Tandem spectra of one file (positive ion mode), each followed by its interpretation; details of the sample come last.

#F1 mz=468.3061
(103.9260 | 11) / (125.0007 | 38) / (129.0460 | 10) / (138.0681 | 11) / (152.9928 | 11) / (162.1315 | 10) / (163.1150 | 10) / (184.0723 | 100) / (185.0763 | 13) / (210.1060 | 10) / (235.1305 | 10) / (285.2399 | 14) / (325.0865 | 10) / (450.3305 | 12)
Best ion formula, uncertain: C22H47NO7P+. Class: Glycerophospholipids. Confidence 0.84. Elutes at 4.9 min.
Annotated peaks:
- m/z 285.2399 C17H33O3+
- m/z 235.1305 C14H19O3+
- m/z 184.0723 C5H15NO4P+
- m/z 152.9928 C3H6O5P+
- m/z 125.0007 C2H6O4P+

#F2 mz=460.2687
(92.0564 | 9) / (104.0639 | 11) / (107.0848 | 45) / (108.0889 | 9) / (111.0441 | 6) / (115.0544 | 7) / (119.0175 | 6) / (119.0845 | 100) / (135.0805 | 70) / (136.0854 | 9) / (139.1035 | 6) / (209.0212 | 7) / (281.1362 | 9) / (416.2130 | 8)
The ion is C26H38NO6+. This scan alone may not settle the call. Confidence 0.96. Elutes at 4.9 min.
Annotated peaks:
- m/z 281.1362 C15H21O5+
- m/z 135.0805 C9H11O+
- m/z 119.0845 C9H11+
- m/z 115.0544 C9H7+
- m/z 111.0441 C6H7O2+
- m/z 107.0848 C8H11+

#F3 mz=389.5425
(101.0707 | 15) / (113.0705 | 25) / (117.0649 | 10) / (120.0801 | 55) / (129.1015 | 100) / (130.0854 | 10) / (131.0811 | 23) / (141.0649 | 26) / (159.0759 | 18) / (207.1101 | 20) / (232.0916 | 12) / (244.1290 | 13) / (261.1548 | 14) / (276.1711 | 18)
Small ions: 113.0705 C5H9N2O+, 101.0707 C4H9N2O+. No formula scored well. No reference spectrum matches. Elutes at 2.3 min.

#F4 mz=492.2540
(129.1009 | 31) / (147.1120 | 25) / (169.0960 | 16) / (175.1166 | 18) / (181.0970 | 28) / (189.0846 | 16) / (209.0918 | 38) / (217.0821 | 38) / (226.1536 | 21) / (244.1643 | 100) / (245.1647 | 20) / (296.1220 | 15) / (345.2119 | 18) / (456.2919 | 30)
No formula scored well. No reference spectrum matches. Elutes at 2.2 min.

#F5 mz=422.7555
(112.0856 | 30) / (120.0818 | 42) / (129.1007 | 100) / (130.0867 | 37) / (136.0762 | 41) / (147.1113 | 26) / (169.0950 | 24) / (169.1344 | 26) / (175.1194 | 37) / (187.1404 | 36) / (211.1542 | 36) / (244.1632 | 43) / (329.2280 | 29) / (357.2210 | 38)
Small ions: 169.1344 C9H17N2O+, 147.1113 C6H15N2O2+, 136.0762 C8H10NO+, 130.0867 C6H12NO2+. Commonly read as 136.0762 (tyrosine immonium), though other structures fit. No formula scored well. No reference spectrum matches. Elutes at 2.3 min.

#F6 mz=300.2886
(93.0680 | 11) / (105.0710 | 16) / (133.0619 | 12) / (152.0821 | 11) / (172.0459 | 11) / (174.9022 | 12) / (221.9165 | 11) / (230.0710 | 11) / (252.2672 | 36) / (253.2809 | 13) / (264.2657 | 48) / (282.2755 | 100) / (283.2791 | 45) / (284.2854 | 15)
The ion is C18H38NO2+. Elutes at 5.4 min.

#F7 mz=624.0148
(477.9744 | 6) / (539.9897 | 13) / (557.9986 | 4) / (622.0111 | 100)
Likely inorganic or metal-containing ion. Confidence 0.80. Elutes at 3.1 min.

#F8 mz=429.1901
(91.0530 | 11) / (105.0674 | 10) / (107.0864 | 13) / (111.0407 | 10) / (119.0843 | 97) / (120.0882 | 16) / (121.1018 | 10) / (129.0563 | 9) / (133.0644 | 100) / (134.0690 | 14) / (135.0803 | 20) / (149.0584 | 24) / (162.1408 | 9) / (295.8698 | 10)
Best ion formula, uncertain: C24H29O7+. This scan alone may not settle the call. Confidence 0.90. Elutes at 4.2 min.
Annotated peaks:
- m/z 149.0584 C9H9O2+
- m/z 135.0803 C9H11O+
- m/z 133.0644 C9H9O+
- m/z 121.1018 C9H13+
- m/z 119.0843 C9H11+
- m/z 107.0864 C8H11+
- m/z 91.0530 C7H7+

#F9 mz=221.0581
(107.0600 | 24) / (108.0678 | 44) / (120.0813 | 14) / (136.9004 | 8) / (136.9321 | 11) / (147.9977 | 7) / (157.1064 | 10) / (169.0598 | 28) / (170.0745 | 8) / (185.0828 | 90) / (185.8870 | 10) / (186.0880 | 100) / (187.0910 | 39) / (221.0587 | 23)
C10H10ClN4+; most likely C10H9ClN4 as [M+H]+. No structure assigned. Confidence 0.80. Elutes at 0.5 min.
Annotated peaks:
- m/z 221.0587 C10H10ClN4+ precursor
- m/z 185.0828 C10H9N4+
- m/z 120.0813 C8H10N+
- m/z 107.0600 C6H7N2+

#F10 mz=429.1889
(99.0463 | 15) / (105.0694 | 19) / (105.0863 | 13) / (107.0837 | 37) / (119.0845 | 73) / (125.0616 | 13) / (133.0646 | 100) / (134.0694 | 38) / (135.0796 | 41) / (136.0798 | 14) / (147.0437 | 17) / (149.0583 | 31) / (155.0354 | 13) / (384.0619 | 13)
Best ion formula, uncertain: C24H29O7+. Confidence 0.52. Elutes at 4.2 min.
Annotated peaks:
- m/z 149.0583 C9H9O2+
- m/z 147.0437 C9H7O2+
- m/z 135.0796 C9H11O+
- m/z 133.0646 C9H9O+
- m/z 119.0845 C9H11+
- m/z 107.0837 C8H11+
- m/z 105.0694 C8H9+

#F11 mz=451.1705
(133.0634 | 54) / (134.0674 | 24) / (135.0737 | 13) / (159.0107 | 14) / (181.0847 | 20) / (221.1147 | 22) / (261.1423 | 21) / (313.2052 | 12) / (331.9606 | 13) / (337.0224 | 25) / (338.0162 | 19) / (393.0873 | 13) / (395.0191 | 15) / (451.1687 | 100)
Best ion formula, uncertain: C24H28NaO7+. This ion alone may not settle the call. Much of the strong signal is not assigned to this ion. Elutes at 4.2 min.

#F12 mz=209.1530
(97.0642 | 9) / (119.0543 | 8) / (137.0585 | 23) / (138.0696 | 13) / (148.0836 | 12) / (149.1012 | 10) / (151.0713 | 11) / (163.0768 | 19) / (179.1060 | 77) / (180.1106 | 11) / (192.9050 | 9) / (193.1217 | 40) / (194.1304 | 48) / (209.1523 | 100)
Best ion formula, uncertain: C13H21O2+. Confidence 0.89. Elutes at 5.1 min.
Annotated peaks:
- m/z 209.1523 C13H21O2+ precursor
- m/z 193.1217 C12H17O2+
- m/z 179.1060 C11H15O2+
- m/z 137.0585 C8H9O2+
- m/z 97.0642 C6H9O+

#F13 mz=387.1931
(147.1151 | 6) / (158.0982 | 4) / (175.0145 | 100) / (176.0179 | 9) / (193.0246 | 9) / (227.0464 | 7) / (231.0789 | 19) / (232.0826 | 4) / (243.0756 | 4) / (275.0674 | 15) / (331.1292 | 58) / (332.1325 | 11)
Best ion formula, uncertain: C19H32O6P+. Confidence 0.66. Elutes at 4.8 min.
Candidates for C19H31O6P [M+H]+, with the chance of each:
- CC(C)(C)c1ccc(OP2(=O)OCC(CO)(CO)CO2)c(C(C)(C)C)c1 (in silico): 18%
- something else: 82%
Annotated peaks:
- m/z 331.1292 C15H24O6P+
- m/z 275.0674 C11H16O6P+
- m/z 243.0756 C11H16O4P+
- m/z 231.0789 C10H16O4P+
- m/z 227.0464 C10H12O4P+
- m/z 193.0246 C6H10O5P+
- m/z 175.0145 C6H8O4P+
- m/z 147.1151 C11H15+

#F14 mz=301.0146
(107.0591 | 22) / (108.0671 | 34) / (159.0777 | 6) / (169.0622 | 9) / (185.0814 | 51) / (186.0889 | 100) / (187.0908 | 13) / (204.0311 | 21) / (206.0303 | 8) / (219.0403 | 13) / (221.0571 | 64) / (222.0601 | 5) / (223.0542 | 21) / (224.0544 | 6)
Mass differences fit SO3 to 221.0571. Candidate ion formulas, none certain: C10H10ClN4O3S+ 0.18. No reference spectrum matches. Elutes at 0.6 min.

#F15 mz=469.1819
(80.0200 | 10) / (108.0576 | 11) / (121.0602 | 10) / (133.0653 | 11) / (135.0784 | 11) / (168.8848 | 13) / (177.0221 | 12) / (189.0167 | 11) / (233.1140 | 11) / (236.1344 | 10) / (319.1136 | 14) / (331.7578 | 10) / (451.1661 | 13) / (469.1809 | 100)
Best ion formula, uncertain: C24H30NaO8+. This scan alone may not settle the call. Elutes at 4.2 min.

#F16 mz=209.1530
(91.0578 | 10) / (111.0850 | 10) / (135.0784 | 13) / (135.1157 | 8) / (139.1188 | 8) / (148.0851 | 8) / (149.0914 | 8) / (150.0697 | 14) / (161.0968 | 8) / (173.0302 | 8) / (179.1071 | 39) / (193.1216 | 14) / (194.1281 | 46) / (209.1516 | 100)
The ion is C13H21O2+. Elutes at 5.0 min.

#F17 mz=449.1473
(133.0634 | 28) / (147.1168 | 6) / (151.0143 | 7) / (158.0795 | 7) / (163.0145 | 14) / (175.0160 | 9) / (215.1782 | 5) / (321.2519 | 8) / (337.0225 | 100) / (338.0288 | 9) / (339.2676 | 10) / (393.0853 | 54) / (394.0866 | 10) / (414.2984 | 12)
Best ion formula, uncertain: C19H31O8P2+. This scan alone may not settle the call. Confidence 0.71. Elutes at 4.1 min.
Candidates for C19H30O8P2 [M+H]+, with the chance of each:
- CC(C)(C)c1ccc(OP2(=O)OCC3(COP(=O)(O)OC3)CO2)c(C(C)(C)C)c1: 32%
- something else: 68%
Annotated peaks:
- m/z 393.0853 C15H23O8P2+
- m/z 337.0225 C11H15O8P2+
- m/z 215.1782 C16H23+
- m/z 163.0145 C5H8O4P+
- m/z 151.0143 C4H8O4P+
- m/z 147.1168 C11H15+
- m/z 133.0634 C9H9O+

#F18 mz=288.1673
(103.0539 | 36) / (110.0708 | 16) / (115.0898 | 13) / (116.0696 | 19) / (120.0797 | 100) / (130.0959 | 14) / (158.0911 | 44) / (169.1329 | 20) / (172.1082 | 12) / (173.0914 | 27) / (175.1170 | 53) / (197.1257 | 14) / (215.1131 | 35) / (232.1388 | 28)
Small ions: 130.0959 C5H12N3O+, 116.0696 C5H10NO2+, 103.0539 C8H7+. No formula scored well. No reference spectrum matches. Elutes at 2.3 min.

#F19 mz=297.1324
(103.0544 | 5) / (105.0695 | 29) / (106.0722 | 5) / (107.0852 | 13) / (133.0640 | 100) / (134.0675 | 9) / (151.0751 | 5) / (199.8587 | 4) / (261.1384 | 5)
C15H21O6+; most likely C15H20O6 as [M+H]+. No structure assigned. Confidence 0.88. Elutes at 4.5 min.
Annotated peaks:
- m/z 151.0751 C9H11O2+
- m/z 133.0640 C9H9O+
- m/z 107.0852 C8H11+
- m/z 105.0695 C8H9+
- m/z 103.0544 C8H7+

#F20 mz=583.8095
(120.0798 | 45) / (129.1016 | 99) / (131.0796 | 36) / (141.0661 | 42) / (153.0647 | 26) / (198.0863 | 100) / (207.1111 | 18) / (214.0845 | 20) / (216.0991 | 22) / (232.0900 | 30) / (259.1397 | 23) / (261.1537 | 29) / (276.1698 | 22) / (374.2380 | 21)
Small ions: 131.0796 C5H11N2O2+. No formula scored well. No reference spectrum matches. Elutes at 2.3 min.

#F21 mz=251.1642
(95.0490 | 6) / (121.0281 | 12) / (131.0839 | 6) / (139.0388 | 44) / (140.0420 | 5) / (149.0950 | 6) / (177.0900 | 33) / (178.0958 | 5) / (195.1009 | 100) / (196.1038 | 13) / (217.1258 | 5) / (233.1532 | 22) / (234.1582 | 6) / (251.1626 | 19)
[M+H]+ of C15H22O3, probably 3,5-Di-Tert-Butyl-4-Hydroxybenzoic Acid, CC(C)(C)c1cc(C(=O)O)cc(C(C)(C)C)c1O. Confidence 0.70. Elutes at 5.1 min.
Candidates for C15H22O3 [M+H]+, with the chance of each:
- 3,5-Di-Tert-Butyl-4-Hydroxybenzoic Acid, CC(C)(C)c1cc(C(=O)O)cc(C(C)(C)C)c1O: 70%
- something else: 30%
Annotated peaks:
- m/z 251.1626 C15H23O3+ precursor
- m/z 233.1532 C15H21O2+
- m/z 195.1009 C11H15O3+ (*c1cc(C(=O)O)cc(C(C)(C)C)c1O)
- m/z 177.0900 C11H13O2+
- m/z 149.0950 C10H13O+
- m/z 139.0388 C7H7O3+
- m/z 131.0839 C10H11+
- m/z 121.0281 C7H5O2+
- m/z 95.0490 C6H7O+

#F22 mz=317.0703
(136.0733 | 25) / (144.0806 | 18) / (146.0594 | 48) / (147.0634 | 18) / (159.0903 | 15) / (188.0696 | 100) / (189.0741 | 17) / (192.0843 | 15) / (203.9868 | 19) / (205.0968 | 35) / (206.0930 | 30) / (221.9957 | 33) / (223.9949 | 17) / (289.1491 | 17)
Small ions: 144.0806 C10H10N+. Candidate ion formulas, none certain: C14H13N4O3S+ 0.10. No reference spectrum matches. Elutes at 1.0 min.

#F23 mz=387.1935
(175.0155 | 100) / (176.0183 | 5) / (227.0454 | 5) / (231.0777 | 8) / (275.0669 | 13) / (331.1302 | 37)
Best ion formula, uncertain: C19H32O6P+. Confidence 0.66. Elutes at 4.8 min.
Candidates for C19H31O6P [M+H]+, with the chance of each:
- CC(C)(C)c1ccc(OP2(=O)OCC(CO)(CO)CO2)c(C(C)(C)C)c1 (in silico): 18%
- something else: 82%
Annotated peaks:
- m/z 331.1302 C15H24O6P+
- m/z 275.0669 C11H16O6P+
- m/z 231.0777 C10H16O4P+
- m/z 227.0454 C10H12O4P+
- m/z 175.0155 C6H8O4P+

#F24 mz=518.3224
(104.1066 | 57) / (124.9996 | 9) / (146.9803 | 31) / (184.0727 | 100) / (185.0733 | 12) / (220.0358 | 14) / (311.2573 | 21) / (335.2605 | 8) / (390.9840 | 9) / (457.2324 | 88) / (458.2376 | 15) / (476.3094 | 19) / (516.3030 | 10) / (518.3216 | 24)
C26H49NO7P+; most likely C26H48NO7P as [M+H]+. No structure assigned. Confidence 0.80. Elutes at 5.3 min.
Annotated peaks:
- m/z 518.3216 C26H49NO7P+ precursor
- m/z 476.3094 C24H47NO6P+
- m/z 311.2573 C19H35O3+
- m/z 220.0358 C7H11NO5P+
- m/z 184.0727 C5H15NO4P+
- m/z 124.9996 C2H6O4P+
- m/z 104.1066 C5H14NO+

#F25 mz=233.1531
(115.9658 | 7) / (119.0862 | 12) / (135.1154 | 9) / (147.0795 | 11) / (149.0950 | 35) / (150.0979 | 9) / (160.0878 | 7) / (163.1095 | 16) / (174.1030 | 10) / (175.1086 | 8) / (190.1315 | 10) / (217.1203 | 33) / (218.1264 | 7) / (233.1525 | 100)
Best ion formula, uncertain: C15H21O2+. Elutes at 5.0 min.

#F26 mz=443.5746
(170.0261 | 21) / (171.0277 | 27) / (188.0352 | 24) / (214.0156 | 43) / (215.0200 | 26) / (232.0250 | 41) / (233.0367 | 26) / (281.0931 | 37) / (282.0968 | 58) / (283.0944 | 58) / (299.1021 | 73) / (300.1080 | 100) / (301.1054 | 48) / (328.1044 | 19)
No formula scored well. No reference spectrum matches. Elutes at 1.1 min.

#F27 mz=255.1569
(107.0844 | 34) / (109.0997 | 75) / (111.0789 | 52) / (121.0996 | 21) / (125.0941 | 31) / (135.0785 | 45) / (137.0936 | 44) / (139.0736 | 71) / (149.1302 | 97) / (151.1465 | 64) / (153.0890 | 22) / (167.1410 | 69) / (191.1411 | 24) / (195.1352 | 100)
The ion is C14H23O4+. Confidence 1.00. Elutes at 4.0 min.
Annotated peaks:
- m/z 191.1411 C13H19O+
- m/z 167.1410 C11H19O+
- m/z 153.0890 C9H13O2+
- m/z 151.1465 C11H19+
- m/z 139.0736 C8H11O2+
- m/z 135.0785 C9H11O+
- m/z 121.0996 C9H13+
- m/z 111.0789 C7H11O+
- m/z 109.0997 C8H13+
- m/z 107.0844 C8H11+

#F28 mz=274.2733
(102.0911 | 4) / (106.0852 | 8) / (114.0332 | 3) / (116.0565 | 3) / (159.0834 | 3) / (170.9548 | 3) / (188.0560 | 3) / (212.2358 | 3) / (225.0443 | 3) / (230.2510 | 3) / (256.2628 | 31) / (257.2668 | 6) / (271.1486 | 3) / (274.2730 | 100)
Best ion formula, uncertain: C16H36NO2+. Confidence 0.88. Elutes at 4.1 min.
Candidates, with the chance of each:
- Palmitic acid, CCCCCCCCCCCCCCCC(=O)O as [M+NH4]+: 11%
- Lauryldiethanolamine, CCCCCCCCCCCCN(CCO)CCO as [M+H]+: 3%
- something else: 86%
Annotated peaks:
- m/z 274.2730 C16H36NO2+ precursor
- m/z 256.2628 C16H34NO+
- m/z 212.2358 C14H30N+
- m/z 106.0852 C4H12NO2+
- m/z 102.0911 C5H12NO+

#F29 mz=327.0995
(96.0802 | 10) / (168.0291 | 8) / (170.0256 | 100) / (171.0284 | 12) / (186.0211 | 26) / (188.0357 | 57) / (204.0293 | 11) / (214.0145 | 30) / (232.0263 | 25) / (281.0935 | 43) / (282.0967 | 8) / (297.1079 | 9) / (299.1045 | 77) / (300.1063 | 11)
Mass differences fit CO to 299.1045, CH2O2 to 281.0935. Candidate ion formulas, none certain: C14H19N2O5S+ 0.77. Top candidate: [M+H]+ of C14H18N2O5S. Assuming C14H19N2O5S+: peaks explained: 299.1045 C13H19N2O4S+, 281.0935 C13H17N2O3S+, 232.0263 C8H10NO5S+, 214.0145 C8H8NO4S+, 204.0293 C10H6NO4+, 188.0357 C7H10NO3S+, 186.0211 C7H8NO3S+, 170.0256 C7H8NO2S+, 168.0291 C7H6NO4+, 96.0802 C6H10N+. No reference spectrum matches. Elutes at 0.9 min.

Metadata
Organism or sample type: Homo sapiens
MS platform: maXis
Study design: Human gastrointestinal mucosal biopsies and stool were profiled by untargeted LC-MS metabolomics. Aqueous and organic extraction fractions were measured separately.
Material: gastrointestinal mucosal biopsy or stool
Method: organic extract, maXis
Dataset: Human dataset
